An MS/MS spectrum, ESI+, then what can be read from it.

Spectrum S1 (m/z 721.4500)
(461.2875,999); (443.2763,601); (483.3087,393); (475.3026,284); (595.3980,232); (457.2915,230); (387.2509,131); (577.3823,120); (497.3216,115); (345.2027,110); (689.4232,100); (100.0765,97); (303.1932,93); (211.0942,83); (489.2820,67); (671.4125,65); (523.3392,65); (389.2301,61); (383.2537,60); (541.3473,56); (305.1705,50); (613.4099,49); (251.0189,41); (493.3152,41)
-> Ion C38H66NaO11+, likely [M+Na]+ of C38H66O11; structure open. A better scan would help confirm this. Confidence 0.88. RT = 11.1 min.
Peak assignments: m/z 211.0942 C9H16NaO4+; m/z 251.0189 C11H7O7+; m/z 303.1932 C17H28NaO3+; m/z 387.2509 C22H36NaO4+; m/z 389.2301 C21H34NaO5+; m/z 443.2763 C25H40NaO5+; m/z 461.2875 C25H42NaO6+; m/z 475.3026 C26H44NaO6+; m/z 483.3087 C28H44NaO5+; m/z 489.2820 C26H42NaO7+; m/z 493.3152 C26H46NaO7+; m/z 689.4232 C37H62NaO10+ (CH4O lost)

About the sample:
Acquired on: Q Exactive HF
Preparation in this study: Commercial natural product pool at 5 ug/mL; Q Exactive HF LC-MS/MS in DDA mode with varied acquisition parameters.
Sample metadata: method: DDA, NCE 50; dose: 5 ug/mL; material: commercial natural products pool
Dataset: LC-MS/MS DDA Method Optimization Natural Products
Tags: Natural compounds, Parameters, DDA
